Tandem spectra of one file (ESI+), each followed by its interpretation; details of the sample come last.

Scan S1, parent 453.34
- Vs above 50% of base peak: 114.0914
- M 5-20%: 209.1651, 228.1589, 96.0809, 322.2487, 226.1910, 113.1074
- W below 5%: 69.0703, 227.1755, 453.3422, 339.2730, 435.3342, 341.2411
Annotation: Small ions: 114.0914 C6H12NO+, 113.1074 C6H13N2+, 96.0809 C6H10N+. No confident formula. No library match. Retention 2.8 min.

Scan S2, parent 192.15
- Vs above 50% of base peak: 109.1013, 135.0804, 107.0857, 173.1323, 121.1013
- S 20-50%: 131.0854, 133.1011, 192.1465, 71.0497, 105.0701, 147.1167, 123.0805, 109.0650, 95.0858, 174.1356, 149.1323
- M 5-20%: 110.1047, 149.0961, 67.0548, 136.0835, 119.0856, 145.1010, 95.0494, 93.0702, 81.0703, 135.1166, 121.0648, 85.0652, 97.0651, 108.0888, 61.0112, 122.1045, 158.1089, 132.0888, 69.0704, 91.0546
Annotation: Small ions: 149.1323 C11H17+, 149.0961 C10H13O+, 147.1167 C11H15+, 145.1010 C11H13+, 135.0804 C9H11O+, 131.0854 C10H11+, 123.0805 C8H11O+, 121.0648 C8H9O+, 119.0856 C9H11+, 109.1013 C8H13+, 107.0857 C8H11+, 105.0701 C8H9+, 95.0858 C7H11+, 93.0702 C7H9+, 91.0546 C7H7+, 81.0703 C6H9+, 69.0704 C5H9+, 67.0548 C5H7+. No confident formula. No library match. Retention 3.0 min.

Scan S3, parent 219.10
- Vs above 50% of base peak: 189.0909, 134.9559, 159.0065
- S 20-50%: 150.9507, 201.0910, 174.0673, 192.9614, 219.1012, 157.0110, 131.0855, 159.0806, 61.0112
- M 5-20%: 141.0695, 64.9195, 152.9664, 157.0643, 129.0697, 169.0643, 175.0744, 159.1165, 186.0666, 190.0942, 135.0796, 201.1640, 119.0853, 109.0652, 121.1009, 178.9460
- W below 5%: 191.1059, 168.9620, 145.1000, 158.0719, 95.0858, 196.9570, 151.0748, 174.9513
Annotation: Small ions: 131.0855 C10H11+, 129.0697 C10H9+, 119.0853 C9H11+, 109.0652 C7H9O+. No confident formula. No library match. Retention 3.0 min.

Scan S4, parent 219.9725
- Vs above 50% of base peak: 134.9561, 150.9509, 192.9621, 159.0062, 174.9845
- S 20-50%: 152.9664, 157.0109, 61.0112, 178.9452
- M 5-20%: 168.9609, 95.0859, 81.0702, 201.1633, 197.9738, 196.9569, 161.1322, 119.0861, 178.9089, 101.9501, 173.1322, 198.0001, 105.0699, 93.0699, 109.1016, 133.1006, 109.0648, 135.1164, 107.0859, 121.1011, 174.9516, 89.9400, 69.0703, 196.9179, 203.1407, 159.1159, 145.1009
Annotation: Reads as iron adduct ion (FeC5H10NO3S+). Retention 3.1 min.

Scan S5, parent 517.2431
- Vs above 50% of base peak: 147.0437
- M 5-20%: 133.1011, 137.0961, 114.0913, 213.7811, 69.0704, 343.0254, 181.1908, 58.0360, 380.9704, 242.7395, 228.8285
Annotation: Small ions: 137.0961 C9H13O+, 114.0913 C6H12NO+, 69.0704 C5H9+. No confident formula. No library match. Retention 3.2 min.

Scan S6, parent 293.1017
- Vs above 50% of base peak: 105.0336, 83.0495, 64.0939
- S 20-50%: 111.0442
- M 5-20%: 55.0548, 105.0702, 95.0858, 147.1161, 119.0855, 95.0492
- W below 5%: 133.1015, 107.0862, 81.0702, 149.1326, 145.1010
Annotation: Small ions: 119.0855 C9H11+, 111.0442 C6H7O2+, 105.0702 C8H9+, 95.0858 C7H11+, 95.0492 C6H7O+, 83.0495 C5H7O+, 55.0548 C4H7+. No confident formula. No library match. Retention 3.2 min.

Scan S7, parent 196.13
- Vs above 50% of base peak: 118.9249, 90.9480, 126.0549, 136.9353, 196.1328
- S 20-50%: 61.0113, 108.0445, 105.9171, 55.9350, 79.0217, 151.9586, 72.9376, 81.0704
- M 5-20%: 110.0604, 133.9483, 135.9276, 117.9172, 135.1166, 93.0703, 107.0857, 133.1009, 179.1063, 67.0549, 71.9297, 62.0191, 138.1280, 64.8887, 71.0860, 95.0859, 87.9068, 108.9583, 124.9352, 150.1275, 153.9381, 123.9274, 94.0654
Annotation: Small ions: 71.0860 C5H11+. No confident formula. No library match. Retention 3.3 min.

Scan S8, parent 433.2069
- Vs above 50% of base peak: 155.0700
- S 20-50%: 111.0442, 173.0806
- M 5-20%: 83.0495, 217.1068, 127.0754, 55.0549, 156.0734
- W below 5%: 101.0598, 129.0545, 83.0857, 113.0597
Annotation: Small ions: 155.0700 C8H11O3+, 127.0754 C7H11O2+, 111.0442 C6H7O2+, 83.0495 C5H7O+. No confident formula. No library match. Retention 3.5 min.

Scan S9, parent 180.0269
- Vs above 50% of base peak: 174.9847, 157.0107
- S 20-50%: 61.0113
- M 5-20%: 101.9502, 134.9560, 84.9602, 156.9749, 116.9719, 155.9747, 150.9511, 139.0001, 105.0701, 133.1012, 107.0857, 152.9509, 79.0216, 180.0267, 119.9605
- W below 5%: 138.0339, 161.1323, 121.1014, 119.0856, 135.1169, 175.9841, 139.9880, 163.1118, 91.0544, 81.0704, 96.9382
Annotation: No confident formula. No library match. Retention 3.6 min.

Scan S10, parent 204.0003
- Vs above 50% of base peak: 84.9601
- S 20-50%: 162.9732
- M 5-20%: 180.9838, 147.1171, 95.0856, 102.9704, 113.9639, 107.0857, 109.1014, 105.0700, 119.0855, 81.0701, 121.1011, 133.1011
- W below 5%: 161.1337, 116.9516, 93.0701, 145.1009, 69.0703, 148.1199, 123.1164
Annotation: Reads as calcium adduct ion (CaC5H10NO3S+). Retention 3.8 min.

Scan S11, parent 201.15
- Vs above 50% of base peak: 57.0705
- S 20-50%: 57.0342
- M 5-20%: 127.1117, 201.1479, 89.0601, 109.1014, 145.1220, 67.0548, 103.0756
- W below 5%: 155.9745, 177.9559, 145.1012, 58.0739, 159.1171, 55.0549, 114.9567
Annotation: Small ions: 127.1117 C8H15O+, 109.1014 C8H13+, 103.0756 C5H11O2+, 89.0601 C4H9O2+, 67.0548 C5H7+. No confident formula. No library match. Retention 3.8 min.

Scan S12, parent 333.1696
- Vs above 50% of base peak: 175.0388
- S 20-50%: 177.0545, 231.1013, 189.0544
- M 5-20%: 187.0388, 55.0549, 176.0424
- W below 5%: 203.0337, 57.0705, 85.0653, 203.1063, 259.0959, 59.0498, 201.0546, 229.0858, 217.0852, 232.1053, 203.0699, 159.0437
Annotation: No confident formula. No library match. Retention 3.8 min.

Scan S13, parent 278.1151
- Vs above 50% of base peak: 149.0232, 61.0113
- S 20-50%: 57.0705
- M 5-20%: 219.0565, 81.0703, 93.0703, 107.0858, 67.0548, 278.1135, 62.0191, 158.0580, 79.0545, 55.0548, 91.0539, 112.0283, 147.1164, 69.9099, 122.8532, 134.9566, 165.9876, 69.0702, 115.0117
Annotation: Small ions: 149.0232 C8H5O3+, 107.0858 C8H11+, 93.0703 C7H9+, 91.0539 C7H7+, 81.0703 C6H9+, 79.0545 C6H7+, 69.0702 C5H9+, 67.0548 C5H7+, 57.0705 C4H9+, 55.0548 C4H7+. No confident formula. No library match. Retention 3.8 min.

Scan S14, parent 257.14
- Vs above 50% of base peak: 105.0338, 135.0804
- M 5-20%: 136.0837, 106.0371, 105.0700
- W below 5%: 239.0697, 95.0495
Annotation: Small ions: 135.0804 C9H11O+, 105.0700 C8H9+. No confident formula. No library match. Retention 3.8 min.

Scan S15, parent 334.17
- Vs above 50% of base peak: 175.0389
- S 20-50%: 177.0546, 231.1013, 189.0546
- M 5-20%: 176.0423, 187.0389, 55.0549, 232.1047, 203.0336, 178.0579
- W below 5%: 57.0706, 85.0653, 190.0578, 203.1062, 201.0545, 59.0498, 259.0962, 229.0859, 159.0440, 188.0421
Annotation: Reads as calcium adduct ion (CaC14H31N2O2Cl+). Retention 3.8 min.

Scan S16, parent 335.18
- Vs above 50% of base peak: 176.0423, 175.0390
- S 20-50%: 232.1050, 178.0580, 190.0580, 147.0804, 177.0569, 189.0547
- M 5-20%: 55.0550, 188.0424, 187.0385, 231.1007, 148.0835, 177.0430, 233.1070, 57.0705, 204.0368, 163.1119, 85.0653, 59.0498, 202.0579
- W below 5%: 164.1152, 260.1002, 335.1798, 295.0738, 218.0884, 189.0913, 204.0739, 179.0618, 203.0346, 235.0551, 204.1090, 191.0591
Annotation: Reads as calcium adduct ion (CaC14H33NO3S+). Retention 3.8 min.

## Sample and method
Organism or sample type: Euphorbiaceae
MS platform: Q-Exactive Plus
Preparation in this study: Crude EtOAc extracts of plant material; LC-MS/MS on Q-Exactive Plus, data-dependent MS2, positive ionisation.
Setting: New Caledonia
Material: plant crude extract
Extract: ethyl acetate
Method: Q-Exactive Plus, ddMS2, positive mode
Data set: New Caledonian Euphorbiaceae part2
